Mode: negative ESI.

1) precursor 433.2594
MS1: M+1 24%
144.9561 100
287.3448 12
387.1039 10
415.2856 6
Ion formula probably C25H37O6-. This scan alone may not settle the call. Much of the strong signal is not assigned to this ion. Elutes at 79.0 min. CE 35.

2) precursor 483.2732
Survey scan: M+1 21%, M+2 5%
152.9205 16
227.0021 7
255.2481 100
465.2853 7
Ion formula probably C22H44O9P-. This scan alone may not settle the call. Much of the strong signal is not assigned to this ion. Elutes at 78.6 min. CE 35.

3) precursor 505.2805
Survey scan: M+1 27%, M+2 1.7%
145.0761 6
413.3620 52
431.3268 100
Ion formula probably C28H41O8-. This scan alone may not settle the call. Much of the strong signal is not assigned to this ion. Elutes at 78.2 min. CE 35.

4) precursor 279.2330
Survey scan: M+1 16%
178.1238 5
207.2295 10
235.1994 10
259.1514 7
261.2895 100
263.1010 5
Ion formula probably C18H31O2-. Much of the strong signal is not assigned to this ion. Elutes at 78.2 min. CE 35.

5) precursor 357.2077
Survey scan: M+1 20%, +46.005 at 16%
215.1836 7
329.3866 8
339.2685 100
Ion formula probably C22H29O4-. This scan alone may not settle the call. Much of the strong signal is not assigned to this ion. Elutes at 78.8 min. CE 35.

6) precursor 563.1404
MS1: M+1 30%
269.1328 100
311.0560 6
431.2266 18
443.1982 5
Ion formula probably C26H27O14-. This scan alone may not settle the call. Elutes at 78.6 min. CE 35.
Chance of each structure for C25H26O12 [M+HCOO]-: 12% 6'-Malonyl-3-Glu Medicarpin (NMR), COc1ccc2c(c1)OC1c3ccc(OC4OC(COC(=O)CC(=O)O)C(O)C(O)C4O)cc3OCC21 | 88% none of these
Fragment ions: 269.1328: C21H17- | 311.0560: C17H11O6-

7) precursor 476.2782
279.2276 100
The ion is C23H43NO7P-. This scan alone may not settle the call. Elutes at 78.4 min. CE 35.

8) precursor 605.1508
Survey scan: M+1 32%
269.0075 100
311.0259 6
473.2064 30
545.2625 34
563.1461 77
Ion formula probably C28H29O15-. This scan alone may not settle the call. Elutes at 78.9 min. CE 35.

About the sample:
Listed for the study as a whole: Petroselinum crispum, blank sample
Instrument: LTQ-FT (Thermo Fisher Scientific)
Run details: organism: Petroselinum crispum; cultivar: Paramount; treatment: greenhouse grown, 15N labeled; tissue: shoot
Project: LC-MS analysis of parsley
